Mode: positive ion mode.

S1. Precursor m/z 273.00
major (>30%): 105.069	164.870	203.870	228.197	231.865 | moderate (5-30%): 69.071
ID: Reads as inorganic or metal-containing ion. A better scan would help confirm this. Estimated probability 0.78. Observed at 15.2 min.

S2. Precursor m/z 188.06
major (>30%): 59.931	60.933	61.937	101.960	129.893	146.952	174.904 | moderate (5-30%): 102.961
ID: Reads as inorganic or metal-containing ion. Estimated probability 0.80. Observed at 15.2 min.

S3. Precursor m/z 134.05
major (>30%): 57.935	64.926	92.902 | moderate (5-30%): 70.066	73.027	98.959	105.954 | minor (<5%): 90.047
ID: Reads as inorganic or metal-containing ion. Estimated probability 0.80. Observed at 15.2 min.

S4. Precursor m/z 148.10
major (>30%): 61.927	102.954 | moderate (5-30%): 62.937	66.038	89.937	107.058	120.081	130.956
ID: Reads as inorganic or metal-containing ion. A better scan would help confirm this. Estimated probability 0.78. Observed at 15.2 min.

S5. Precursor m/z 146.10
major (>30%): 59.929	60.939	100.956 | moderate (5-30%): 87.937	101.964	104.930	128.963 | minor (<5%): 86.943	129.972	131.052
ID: Reads as inorganic or metal-containing ion. Estimated probability 0.80. Observed at 15.2 min.

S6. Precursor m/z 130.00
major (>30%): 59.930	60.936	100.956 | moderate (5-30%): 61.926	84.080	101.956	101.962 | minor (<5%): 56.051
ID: Reads as inorganic or metal-containing ion. Estimated probability 0.80. Observed at 15.2 min.

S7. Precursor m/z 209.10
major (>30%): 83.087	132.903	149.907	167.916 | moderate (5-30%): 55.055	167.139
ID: Reads as inorganic or metal-containing ion. A better scan would help confirm this. Estimated probability 0.78. Observed at 15.2 min.

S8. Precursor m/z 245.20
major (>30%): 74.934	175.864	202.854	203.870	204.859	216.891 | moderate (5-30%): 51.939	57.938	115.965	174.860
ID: Reads as inorganic or metal-containing ion. Estimated probability 0.80. Observed at 15.2 min.

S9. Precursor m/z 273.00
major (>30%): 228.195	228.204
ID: Reads as inorganic or metal-containing ion. A better scan would help confirm this. Estimated probability 0.78. Observed at 15.2 min.

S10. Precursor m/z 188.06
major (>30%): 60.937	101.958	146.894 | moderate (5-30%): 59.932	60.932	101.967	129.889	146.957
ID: Reads as inorganic or metal-containing ion. Estimated probability 0.80. Observed at 15.2 min.

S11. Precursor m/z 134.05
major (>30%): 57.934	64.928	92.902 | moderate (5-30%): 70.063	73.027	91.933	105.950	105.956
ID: Reads as inorganic or metal-containing ion. Estimated probability 0.80. Observed at 15.2 min.

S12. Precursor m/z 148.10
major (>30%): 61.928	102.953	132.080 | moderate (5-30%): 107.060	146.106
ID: Reads as inorganic or metal-containing ion. A better scan would help confirm this. Estimated probability 0.78. Observed at 15.2 min.

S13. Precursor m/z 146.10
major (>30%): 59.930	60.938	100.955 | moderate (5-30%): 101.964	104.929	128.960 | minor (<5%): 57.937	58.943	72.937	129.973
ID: Reads as inorganic or metal-containing ion. Estimated probability 0.80. Observed at 15.2 min.

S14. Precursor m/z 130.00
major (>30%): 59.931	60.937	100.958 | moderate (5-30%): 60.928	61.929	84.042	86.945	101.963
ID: Reads as inorganic or metal-containing ion. Estimated probability 0.80. Observed at 15.2 min.

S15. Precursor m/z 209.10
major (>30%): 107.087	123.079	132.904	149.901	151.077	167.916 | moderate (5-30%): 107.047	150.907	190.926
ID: Reads as inorganic or metal-containing ion. A better scan would help confirm this. Estimated probability 0.78. Observed at 15.2 min.

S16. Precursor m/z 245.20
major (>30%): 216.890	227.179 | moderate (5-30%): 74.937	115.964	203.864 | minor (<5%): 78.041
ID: Reads as inorganic or metal-containing ion. A better scan would help confirm this. Estimated probability 0.78. Observed at 15.2 min.

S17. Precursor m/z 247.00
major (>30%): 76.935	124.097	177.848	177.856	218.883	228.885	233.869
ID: Reads as inorganic or metal-containing ion. A better scan would help confirm this. Estimated probability 0.78. Observed at 15.2 min.

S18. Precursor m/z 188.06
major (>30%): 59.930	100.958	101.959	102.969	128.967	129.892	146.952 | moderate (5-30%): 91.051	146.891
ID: Reads as inorganic or metal-containing ion. Estimated probability 0.80. Observed at 15.2 min.

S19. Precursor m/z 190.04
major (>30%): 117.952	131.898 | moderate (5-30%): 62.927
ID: Reads as inorganic or metal-containing ion. A better scan would help confirm this. Estimated probability 0.78. Observed at 15.2 min.

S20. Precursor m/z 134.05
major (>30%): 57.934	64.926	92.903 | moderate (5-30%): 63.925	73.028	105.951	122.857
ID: Reads as inorganic or metal-containing ion. Estimated probability 0.80. Observed at 15.2 min.

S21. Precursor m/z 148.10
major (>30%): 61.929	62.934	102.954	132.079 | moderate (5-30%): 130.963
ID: Reads as inorganic or metal-containing ion. A better scan would help confirm this. Estimated probability 0.78. Observed at 15.3 min.

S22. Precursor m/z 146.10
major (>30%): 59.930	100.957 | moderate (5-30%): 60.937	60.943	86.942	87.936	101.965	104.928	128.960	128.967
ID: Reads as inorganic or metal-containing ion. Estimated probability 0.80. Observed at 15.3 min.

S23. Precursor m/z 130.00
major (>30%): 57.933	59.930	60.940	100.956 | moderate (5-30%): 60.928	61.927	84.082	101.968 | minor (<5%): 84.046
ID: Reads as inorganic or metal-containing ion. Estimated probability 0.80. Observed at 15.3 min.

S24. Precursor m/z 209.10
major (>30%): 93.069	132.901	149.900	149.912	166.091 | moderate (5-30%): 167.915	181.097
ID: Reads as inorganic or metal-containing ion. A better scan would help confirm this. Estimated probability 0.78. Observed at 15.3 min.

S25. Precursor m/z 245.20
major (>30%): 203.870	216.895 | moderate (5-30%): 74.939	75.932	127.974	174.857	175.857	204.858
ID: Reads as inorganic or metal-containing ion. A better scan would help confirm this. Estimated probability 0.78. Observed at 15.3 min.

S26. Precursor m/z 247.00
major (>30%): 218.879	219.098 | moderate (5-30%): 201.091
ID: Reads as inorganic or metal-containing ion. A better scan would help confirm this. Estimated probability 0.78. Observed at 15.3 min.

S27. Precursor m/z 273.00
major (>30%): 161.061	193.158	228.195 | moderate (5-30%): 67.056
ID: Reads as inorganic or metal-containing ion. A better scan would help confirm this. Estimated probability 0.78. Observed at 15.3 min.

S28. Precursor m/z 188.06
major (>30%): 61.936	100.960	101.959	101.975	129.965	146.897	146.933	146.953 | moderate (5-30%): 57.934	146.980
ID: Reads as inorganic or metal-containing ion. A better scan would help confirm this. Estimated probability 0.78. Observed at 15.3 min.

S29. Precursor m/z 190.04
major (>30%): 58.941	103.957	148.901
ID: Reads as inorganic or metal-containing ion. A better scan would help confirm this. Estimated probability 0.78. Observed at 15.3 min.

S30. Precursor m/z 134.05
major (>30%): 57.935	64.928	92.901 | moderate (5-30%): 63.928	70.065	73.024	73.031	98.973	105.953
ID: Reads as inorganic or metal-containing ion. Estimated probability 0.80. Observed at 15.3 min.

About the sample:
Acquired on: ABI Sciex 5600 TripleTOF
Run type: standard
This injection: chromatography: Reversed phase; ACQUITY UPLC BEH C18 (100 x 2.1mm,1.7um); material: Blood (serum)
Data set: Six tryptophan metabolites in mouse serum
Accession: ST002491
